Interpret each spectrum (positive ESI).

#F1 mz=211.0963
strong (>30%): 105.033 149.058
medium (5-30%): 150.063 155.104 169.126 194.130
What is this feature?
Ion formula C11H15O4+; adduct and structure open. A better scan would help confirm this. Some main peaks are unassigned, so the spectrum may be mixed. It comes off at 1.4 min.

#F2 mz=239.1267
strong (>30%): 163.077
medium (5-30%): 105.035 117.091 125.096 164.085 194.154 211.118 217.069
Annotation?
Ion C13H19O4+, likely [M+H]+ of C13H18O4; structure open. Class: Benzene and substituted derivatives. It comes off at 1.6 min.
Chance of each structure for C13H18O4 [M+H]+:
- 1-(2-hydroxypropoxy)propan-2-yl benzoate, CC(O)COCC(C)OC(=O)c1ccccc1, p=0.19
- 1-(1-hydroxypropan-2-yloxy)propan-2-yl benzoate, CC(CO)OCC(C)OC(=O)c1ccccc1, p=0.07
- not listed, p=0.74
Peak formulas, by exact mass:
- 163.077 C10H11O2+ (loss of C3H8O2)
- 125.096 C8H13O+
- 117.091 C6H13O2+
- 105.035 C7H5O+

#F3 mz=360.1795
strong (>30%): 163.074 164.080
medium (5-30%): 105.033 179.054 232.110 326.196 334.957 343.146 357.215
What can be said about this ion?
[M+NH4]+ of C20H22O5; a weak lead is Di(propylene glycol) dibenzoate, CC(COCC(C)OC(=O)c1ccccc1)OC(=O)c1ccccc1 or something close to it. A better scan would help confirm this. It comes off at 1.6 min.
Chance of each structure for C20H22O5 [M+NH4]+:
- Di(propylene glycol) dibenzoate, CC(COCC(C)OC(=O)c1ccccc1)OC(=O)c1ccccc1, p=0.26
- 2-(2-benzoyloxypropoxy)propyl benzoate, CC(COC(=O)c1ccccc1)OCC(C)OC(=O)c1ccccc1, p=0.09
- 2-(1-benzoyloxypropan-2-yloxy)propyl benzoate, CC(COC(=O)c1ccccc1)OC(C)COC(=O)c1ccccc1, p=0.08
- 3-(3-benzoyloxypropoxy)propyl benzoate, O=C(OCCCOCCCOC(=O)c1ccccc1)c1ccccc1, p=0.06
- not listed, p=0.51
Peak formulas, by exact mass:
- 232.110 C17H14N+
- 163.074 C10H11O2+
- 105.033 C7H5O+

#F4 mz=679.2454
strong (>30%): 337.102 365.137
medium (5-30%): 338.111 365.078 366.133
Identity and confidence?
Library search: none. Tentative formulas, best first: C33H40N2NaO12+, score 0.10. It comes off at 1.7 min.

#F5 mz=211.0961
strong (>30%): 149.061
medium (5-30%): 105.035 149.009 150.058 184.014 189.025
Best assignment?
Likely 2-(2-Hydroxyethoxy)ethyl benzoate, O=C(OCCOCCO)c1ccccc1 (C11H14O4, [M+H]+). Class: Benzene and substituted derivatives. It comes off at 2.0 min.
Chance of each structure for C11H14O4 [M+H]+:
- 2-(2-Hydroxyethoxy)ethyl benzoate, O=C(OCCOCCO)c1ccccc1, p=0.74
- not listed, p=0.26
Peak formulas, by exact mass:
- 149.061 C9H9O2+ (piece *CCOC(=O)c1ccccc1)
- 105.035 C7H5O+ benzoyl

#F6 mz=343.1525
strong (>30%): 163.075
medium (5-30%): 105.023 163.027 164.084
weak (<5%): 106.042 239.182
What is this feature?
Likely Di(propylene glycol) dibenzoate, CC(COCC(C)OC(=O)c1ccccc1)OC(=O)c1ccccc1 or a close isomer (C20H22O5, [M+H]+). Class: Benzene and substituted derivatives. A better scan would help confirm this. It comes off at 2.0 min.
Chance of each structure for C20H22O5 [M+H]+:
- Di(propylene glycol) dibenzoate, CC(COCC(C)OC(=O)c1ccccc1)OC(=O)c1ccccc1, p=0.39
- 2-(2-benzoyloxypropoxy)propyl benzoate, CC(COC(=O)c1ccccc1)OCC(C)OC(=O)c1ccccc1, p=0.09
- 3-(3-benzoyloxypropoxy)propyl benzoate, O=C(OCCCOCCCOC(=O)c1ccccc1)c1ccccc1, p=0.08
- 2-(1-benzoyloxypropan-2-yloxy)propyl benzoate, CC(COC(=O)c1ccccc1)OC(C)COC(=O)c1ccccc1, p=0.07
- not listed, p=0.37
Peak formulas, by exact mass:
- 163.075 C10H11O2+

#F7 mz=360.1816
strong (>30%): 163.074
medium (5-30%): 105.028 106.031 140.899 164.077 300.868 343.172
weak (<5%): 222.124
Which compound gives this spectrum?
[M+NH4]+ of C20H22O5; a weak lead is Di(propylene glycol) dibenzoate, CC(COCC(C)OC(=O)c1ccccc1)OC(=O)c1ccccc1 or something close to it. A better scan would help confirm this. It comes off at 2.2 min.
Chance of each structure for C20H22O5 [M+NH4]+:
- Di(propylene glycol) dibenzoate, CC(COCC(C)OC(=O)c1ccccc1)OC(=O)c1ccccc1, p=0.26
- 2-(2-benzoyloxypropoxy)propyl benzoate, CC(COC(=O)c1ccccc1)OCC(C)OC(=O)c1ccccc1, p=0.09
- 2-(1-benzoyloxypropan-2-yloxy)propyl benzoate, CC(COC(=O)c1ccccc1)OC(C)COC(=O)c1ccccc1, p=0.08
- 3-(3-benzoyloxypropoxy)propyl benzoate, O=C(OCCCOCCCOC(=O)c1ccccc1)c1ccccc1, p=0.06
- not listed, p=0.51
Peak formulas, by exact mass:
- 163.074 C10H11O2+

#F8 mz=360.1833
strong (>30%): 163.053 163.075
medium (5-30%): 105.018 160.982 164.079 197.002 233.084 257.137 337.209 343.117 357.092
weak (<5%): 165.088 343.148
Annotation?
Best ion formula, uncertain: C20H26NO5+. A better scan would help confirm this. It comes off at 2.3 min.
Peak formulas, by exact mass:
- 257.137 C13H21O5+
- 163.075 C10H11O2+
- 163.053 C13H7+
- 105.018 C3H5O4+

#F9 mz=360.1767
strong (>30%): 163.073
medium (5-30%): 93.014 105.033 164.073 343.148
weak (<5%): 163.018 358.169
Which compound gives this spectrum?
Best ion formula, uncertain: C20H26NO5+. A better scan would help confirm this. Some main peaks are unassigned, so the spectrum may be mixed. It comes off at 2.4 min.

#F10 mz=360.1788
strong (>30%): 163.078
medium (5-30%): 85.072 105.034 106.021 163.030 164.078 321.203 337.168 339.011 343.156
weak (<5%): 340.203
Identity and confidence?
Best ion formula, uncertain: C20H26NO5+. A better scan would help confirm this. Some main peaks are unassigned, so the spectrum may be mixed. It comes off at 2.4 min.

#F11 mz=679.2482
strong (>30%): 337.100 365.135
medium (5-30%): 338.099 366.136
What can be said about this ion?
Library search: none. Tentative formulas, best first: C29H43O18+, score 0.09. It comes off at 2.5 min.

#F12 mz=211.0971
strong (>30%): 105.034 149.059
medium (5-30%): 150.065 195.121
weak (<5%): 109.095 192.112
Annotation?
Likely 2-(2-Hydroxyethoxy)ethyl benzoate, O=C(OCCOCCO)c1ccccc1 (C11H14O4, [M+H]+). Class: Benzene and substituted derivatives. It comes off at 2.6 min.
Chance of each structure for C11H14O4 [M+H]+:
- 2-(2-Hydroxyethoxy)ethyl benzoate, O=C(OCCOCCO)c1ccccc1, p=0.75
- not listed, p=0.25
Peak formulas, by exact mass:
- 149.059 C9H9O2+ (piece *CCOC(=O)c1ccccc1)
- 105.034 C7H5O+ benzoyl

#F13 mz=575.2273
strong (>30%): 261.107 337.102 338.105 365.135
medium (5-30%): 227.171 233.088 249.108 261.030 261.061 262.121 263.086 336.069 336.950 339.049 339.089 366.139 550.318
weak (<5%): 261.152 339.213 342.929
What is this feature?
Ion C31H36NaO9+, likely [M+Na]+ of C31H36O9; structure open. A better scan would help confirm this. It comes off at 2.6 min.
Peak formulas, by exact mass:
- 339.089 C19H15O6+
- 337.102 C18H18NaO5+
- 261.107 C13H18NaO4+
- 261.061 C10H13O8+
- 249.108 C12H18NaO4+

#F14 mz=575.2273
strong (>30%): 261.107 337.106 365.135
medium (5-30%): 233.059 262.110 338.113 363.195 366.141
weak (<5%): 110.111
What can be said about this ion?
Ion C31H36NaO9+, likely [M+Na]+ of C31H36O9; structure open. It comes off at 2.7 min.
Peak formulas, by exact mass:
- 261.107 C13H18NaO4+

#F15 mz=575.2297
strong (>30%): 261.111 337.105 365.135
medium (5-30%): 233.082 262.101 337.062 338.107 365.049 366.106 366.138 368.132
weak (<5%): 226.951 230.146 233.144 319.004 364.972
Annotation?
Best ion formula, uncertain: C31H36NaO9+. A better scan would help confirm this. It comes off at 2.9 min.
Peak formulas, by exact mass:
- 319.004 C12H8NaO9+
- 233.082 C13H13O4+

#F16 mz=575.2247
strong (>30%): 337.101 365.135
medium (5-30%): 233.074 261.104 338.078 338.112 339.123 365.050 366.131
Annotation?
Ion C31H36NaO9+, likely [M+Na]+ of C31H36O9; structure open. It comes off at 3.0 min.
Peak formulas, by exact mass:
- 337.101 C18H18NaO5+

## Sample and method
Mass spectrometer: maXis
Study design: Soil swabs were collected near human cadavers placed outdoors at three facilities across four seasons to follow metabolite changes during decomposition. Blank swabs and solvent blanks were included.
Run type: blank
Method: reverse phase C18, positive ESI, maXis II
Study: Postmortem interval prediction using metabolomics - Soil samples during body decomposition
